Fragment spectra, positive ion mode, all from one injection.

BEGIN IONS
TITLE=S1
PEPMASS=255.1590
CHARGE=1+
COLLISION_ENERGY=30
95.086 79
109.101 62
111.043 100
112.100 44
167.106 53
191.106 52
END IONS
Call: Ion formula probably C14H23O4+. Estimated probability 0.65. The spectrum may be mixed. RT = 1.6 min.
Peaks: 95.086 C7H11+ | 109.101 C8H13+ | 111.043 C6H7O2+ | 167.106 C10H15O2+ | 191.106 C12H15O2+

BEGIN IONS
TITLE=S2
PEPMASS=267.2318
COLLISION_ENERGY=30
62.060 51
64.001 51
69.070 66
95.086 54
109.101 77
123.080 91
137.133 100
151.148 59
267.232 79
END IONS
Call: Tentatively Hydroprene, CCOC(=O)C=C(C)C=CCC(C)CCCC(C)C (C17H30O2, [M+H]+). Estimated probability 0.65. The spectrum may be mixed. RT = 1.6 min.
Peaks: 69.070 C5H9+ | 95.086 C7H11+ | 109.101 C8H13+ | 123.080 C8H11O+ | 137.133 C10H17+ | 151.148 C11H19+ | 267.232 C17H31O2+ precursor
Candidates for C17H30O2 [M+H]+, with the chance of each: 65% Hydroprene, CCOC(=O)C=C(C)C=CCC(C)CCCC(C)C | 6% 4-dodecyl-2-methyl-2H-furan-5-one, CCCCCCCCCCCCC1=CC(C)OC1=O | 3% methyl 3,7,11-trimethyltrideca-2,4-dienoate, CCC(C)CCCC(C)CC=CC(C)=CC(=O)OC | 26% not listed

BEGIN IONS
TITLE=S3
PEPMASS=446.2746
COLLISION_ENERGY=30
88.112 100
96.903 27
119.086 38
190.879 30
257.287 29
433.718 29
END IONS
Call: Ion C22H40NO8+, likely [M+H]+ of C22H39NO8; structure open. A better scan would help confirm this. Estimated probability 0.84. The spectrum may be mixed. RT = 1.6 min.
Peaks: 88.112 C5H14N+ | 119.086 C9H11+

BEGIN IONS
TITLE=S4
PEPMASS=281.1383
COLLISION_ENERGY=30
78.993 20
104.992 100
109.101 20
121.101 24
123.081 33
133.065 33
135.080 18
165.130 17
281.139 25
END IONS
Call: Ion formula probably C15H21O5+. The spectrum may be mixed. RT = 1.6 min

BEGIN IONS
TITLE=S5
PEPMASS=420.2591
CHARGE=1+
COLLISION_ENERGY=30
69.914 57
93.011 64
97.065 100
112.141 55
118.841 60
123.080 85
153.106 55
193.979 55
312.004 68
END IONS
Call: Ion formula probably C20H38NO8+. A better scan would help confirm this. Much of the strong signal is not assigned to this ion. RT = 1.6 min

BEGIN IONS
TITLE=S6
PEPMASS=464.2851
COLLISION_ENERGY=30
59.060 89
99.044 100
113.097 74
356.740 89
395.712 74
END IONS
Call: Ion formula probably C22H42NO9+. Another ion of the same compound would help confirm this. Much of the strong signal is not assigned to this ion. The spectrum may be mixed. RT = 1.6 min

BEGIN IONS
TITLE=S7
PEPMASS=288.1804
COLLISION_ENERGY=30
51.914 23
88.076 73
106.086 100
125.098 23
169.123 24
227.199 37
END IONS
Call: Ion formula probably C14H26NO5+. A better scan would help confirm this. Estimated probability 0.88. The spectrum may be mixed. RT = 1.6 min.
Peaks: 88.076 C4H10NO+ | 106.086 C4H12NO2+ | 169.123 C10H17O2+

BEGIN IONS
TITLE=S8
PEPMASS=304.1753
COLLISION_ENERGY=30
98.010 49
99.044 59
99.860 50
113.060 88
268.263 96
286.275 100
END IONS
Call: Ion formula probably C14H26NO6+. The spectrum may be mixed. RT = 1.6 min

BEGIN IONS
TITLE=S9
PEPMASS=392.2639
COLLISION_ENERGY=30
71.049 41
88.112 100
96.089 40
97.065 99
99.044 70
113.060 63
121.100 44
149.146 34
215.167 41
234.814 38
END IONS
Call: Ion formula probably C19H38NO7+. Another ion of the same compound would help confirm this. Estimated probability 0.66. The spectrum may be mixed. RT = 1.6 min.
Peaks: 71.049 C4H7O+ | 88.112 C5H14N+ | 97.065 C6H9O+ | 99.044 C5H7O2+ | 113.060 C6H9O2+ | 121.100 C9H13+ | 215.167 C15H21N+•

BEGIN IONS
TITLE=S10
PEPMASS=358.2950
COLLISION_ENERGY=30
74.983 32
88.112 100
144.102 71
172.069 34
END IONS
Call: Ion formula probably C20H40NO4+. Estimated probability 0.87. The spectrum may be mixed. RT = 1.6 min.
Peaks: 88.112 C5H14N+ | 144.102 C7H14NO2+

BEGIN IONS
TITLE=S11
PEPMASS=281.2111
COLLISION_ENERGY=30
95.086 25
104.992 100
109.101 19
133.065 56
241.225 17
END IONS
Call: Composition C17H29O3+; not identified further. A better scan would help confirm this. The spectrum may be mixed. RT = 1.6 min

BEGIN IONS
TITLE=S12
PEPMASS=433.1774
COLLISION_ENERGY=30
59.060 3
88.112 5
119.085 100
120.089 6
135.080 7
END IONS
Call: Small ions: 135.080 C9H11O+, 119.085 C9H11+. The spectrum may be mixed. RT = 1.6 min

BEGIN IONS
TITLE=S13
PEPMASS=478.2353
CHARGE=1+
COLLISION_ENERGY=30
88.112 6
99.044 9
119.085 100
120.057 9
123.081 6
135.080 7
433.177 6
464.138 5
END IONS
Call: Tentative formulas, best first: C25H37NO6P+ 0.53; C26H37ClNO5+ 0.18. The first would be C25H36NO6P as [M+H]+. If C25H37NO6P+: fragment formulas: 433.177 C23H30O6P+, 135.080 C9H11O+, 123.081 C8H11O+, 119.085 C9H11+, 99.044 C5H7O2+, 88.112 C5H14N+. The spectrum may be mixed. RT = 1.6 min

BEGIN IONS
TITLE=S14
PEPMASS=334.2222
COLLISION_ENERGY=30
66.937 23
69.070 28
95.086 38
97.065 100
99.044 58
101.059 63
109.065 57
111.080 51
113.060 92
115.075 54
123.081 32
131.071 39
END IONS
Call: Ion C16H32NO6+, likely [M+NH4]+ of C16H28O6; structure open. Estimated probability 0.87. The spectrum may be mixed. RT = 1.6 min.
Peaks: 69.070 C5H9+ | 95.086 C7H11+ | 97.065 C6H9O+ | 99.044 C5H7O2+ | 101.059 C5H9O2+ | 109.065 C7H9O+ | 111.080 C7H11O+ | 113.060 C6H9O2+ | 115.075 C6H11O2+ | 123.081 C8H11O+ | 131.071 C6H11O3+

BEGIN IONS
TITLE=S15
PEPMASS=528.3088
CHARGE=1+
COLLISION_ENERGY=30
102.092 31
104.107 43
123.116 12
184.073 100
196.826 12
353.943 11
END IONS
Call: Tentative formulas, best first: C27H47NO7P+ 0.56. The first would be C27H46NO7P as [M+H]+. If C27H47NO7P+: peaks explained: 184.073 C5H15NO4P+, 123.116 C9H15+, 104.107 C5H14NO+, 102.092 C5H12NO+. The spectrum may be mixed. RT = 1.6 min

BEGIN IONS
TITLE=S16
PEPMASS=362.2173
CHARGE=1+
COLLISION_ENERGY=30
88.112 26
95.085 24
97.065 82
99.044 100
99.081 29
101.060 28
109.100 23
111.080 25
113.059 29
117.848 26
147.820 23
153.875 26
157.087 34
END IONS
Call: Composition C17H32NO7+; not identified further. A better scan would help confirm this. Estimated probability 0.95. RT = 1.6 min.
Peaks: 95.085 C7H11+ | 97.065 C6H9O+ | 99.044 C5H7O2+ | 99.081 C6H11O+ | 101.060 C5H9O2+ | 109.100 C8H13+ | 111.080 C7H11O+ | 113.059 C6H9O2+

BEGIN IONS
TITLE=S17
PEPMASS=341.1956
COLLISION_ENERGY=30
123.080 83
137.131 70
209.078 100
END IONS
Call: Ion formula probably C18H29O6+. A better scan would help confirm this. Estimated probability 0.84. The spectrum may be mixed. RT = 1.6 min.
Peaks: 123.080 C8H11O+ | 137.131 C10H17+

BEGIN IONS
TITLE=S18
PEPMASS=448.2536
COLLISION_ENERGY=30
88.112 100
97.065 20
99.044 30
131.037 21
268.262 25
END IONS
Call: Ion formula probably C21H38NO9+. Another ion of the same compound would help confirm this. Estimated probability 0.80. The spectrum may be mixed. RT = 1.6 min.
Peaks: 88.112 C5H14N+ | 97.065 C6H9O+ | 99.044 C5H7O2+ | 131.037 C8H5NO+• | 268.262 C17H34NO+

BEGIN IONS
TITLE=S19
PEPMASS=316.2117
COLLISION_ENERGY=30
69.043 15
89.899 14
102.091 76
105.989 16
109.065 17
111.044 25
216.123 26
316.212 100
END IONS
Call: Ion formula probably C16H30NO5+. A better scan would help confirm this. Estimated probability 0.88. The spectrum may be mixed. RT = 1.6 min.
Peaks: 102.091 C5H12NO+ | 109.065 C7H9O+ | 111.044 C6H7O2+ | 216.123 C10H18NO4+ | 316.212 C16H30NO5+ precursor
Candidates for C16H29NO5 [M+H]+, with the chance of each: 35% COC(=O)CCC(=O)OCCN1C(C)(C)CC(O)CC1(C)C | 65% not listed

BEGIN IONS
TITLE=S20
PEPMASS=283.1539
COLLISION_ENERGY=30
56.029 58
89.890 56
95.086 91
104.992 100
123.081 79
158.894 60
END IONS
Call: Ion formula probably C15H23O5+. A better scan would help confirm this. Much of the strong signal is not assigned to this ion. The spectrum may be mixed. RT = 1.6 min

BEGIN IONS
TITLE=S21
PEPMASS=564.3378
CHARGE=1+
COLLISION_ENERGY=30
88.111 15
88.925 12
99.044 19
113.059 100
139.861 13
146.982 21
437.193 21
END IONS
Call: Ion formula probably C27H50NO11+. A better scan would help confirm this. Estimated probability 0.88. The spectrum may be mixed. RT = 1.6 min.
Peaks: 88.111 C5H14N+ | 99.044 C5H7O2+ | 113.059 C6H9O2+

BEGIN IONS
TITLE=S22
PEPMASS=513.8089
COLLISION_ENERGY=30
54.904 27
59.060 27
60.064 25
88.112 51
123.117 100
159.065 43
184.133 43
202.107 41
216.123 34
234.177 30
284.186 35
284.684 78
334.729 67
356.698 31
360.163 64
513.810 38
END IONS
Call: Small ions: 159.065 C7H11O4+, 123.117 C9H15+, 88.112 C5H14N+, 59.060 C2H7N2+. The spectrum may be mixed. RT = 1.6 min

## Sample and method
Organism or sample type: Caenorhabditis elegans
Acquired on: Thermo Orbitrap ID-X Tribrid
Material: whole worms (day 1 adults)
Medium: NGM plates with OP50, 51 mM NaCl
Genotype: wild type
Time: day 1 adult
Method: positive mode lipidomics, C18
Sample metadata: sample source: C.Elegans tissue
Project: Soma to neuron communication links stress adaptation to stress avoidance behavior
